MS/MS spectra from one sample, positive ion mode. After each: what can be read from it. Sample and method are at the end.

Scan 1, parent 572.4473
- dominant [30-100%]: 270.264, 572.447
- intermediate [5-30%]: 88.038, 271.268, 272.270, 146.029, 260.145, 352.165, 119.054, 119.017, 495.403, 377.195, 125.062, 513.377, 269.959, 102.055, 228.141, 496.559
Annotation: Precursor loses C3H9N to 513.377. Small ions: 102.055 C4H8NO2+. Retention 6.9 min.

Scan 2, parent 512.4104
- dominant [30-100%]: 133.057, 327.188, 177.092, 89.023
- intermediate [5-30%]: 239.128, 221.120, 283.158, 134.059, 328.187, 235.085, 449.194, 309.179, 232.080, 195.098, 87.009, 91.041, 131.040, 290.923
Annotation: Small ions: 89.023 C3H5O3+. Retention 6.1 min.

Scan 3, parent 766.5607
- dominant [30-100%]: 184.051, 577.513
- intermediate [5-30%]: 133.056, 146.954, 185.057, 709.510, 578.514, 563.551, 184.086, 707.502, 710.510, 627.529, 339.285, 163.986, 177.069 [C14H9+], 241.058 [C10H11NO6+•], 421.229, 145.072
Annotation: Best ion formula, uncertain: C40H81NO10P+. Confidence 0.58. Retention 5.9 min.

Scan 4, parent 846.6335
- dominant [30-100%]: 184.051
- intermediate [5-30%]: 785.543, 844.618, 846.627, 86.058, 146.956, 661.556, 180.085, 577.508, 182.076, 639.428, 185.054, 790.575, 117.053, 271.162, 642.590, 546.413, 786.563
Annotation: Not annotated. Retention 7.2 min.

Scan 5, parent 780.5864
- dominant [30-100%]: 184.051, 389.297
- intermediate [5-30%]: 339.275, 599.497, 361.268, 392.285, 135.087, 390.296, 768.585, 146.954, 248.226, 639.569 [C43H75O3+], 419.240, 335.312, 150.908, 337.269, 387.278, 362.263
Annotation: Best ion formula, uncertain: C45H83NO7P+. Class: Glycerophospholipids. Confidence 0.58. Retention 6.8 min.

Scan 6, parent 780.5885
- dominant [30-100%]: 184.049, 389.295, 337.094, 390.298 [C24H40NO3+], 307.290
- intermediate [5-30%]: 339.280, 146.952, 639.572 [C43H75O3+], 338.096, 605.546 [C39H73O4+], 418.303, 387.278 [C24H37NO3+•], 575.533, 135.087, 195.111, 611.591, 93.035, 221.116 [C13H17O3+]
Annotation: A weak lead: PE O-40:5, C45H82NO7P, [M+H]+. Confidence 0.58. Retention 6.2 min.

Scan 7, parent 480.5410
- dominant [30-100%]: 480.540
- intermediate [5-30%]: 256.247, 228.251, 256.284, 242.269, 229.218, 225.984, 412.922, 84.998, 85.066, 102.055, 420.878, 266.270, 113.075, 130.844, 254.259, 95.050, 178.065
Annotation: Small ions: 102.055 C4H8NO2+, 95.050 C6H7O+. Retention 7.6 min.

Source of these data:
Source: Homo sapiens
MS platform: maXis
Method: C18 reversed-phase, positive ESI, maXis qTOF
Material: mouth rinse
Data set: Cross Sectional CF Sputum Samples
Repository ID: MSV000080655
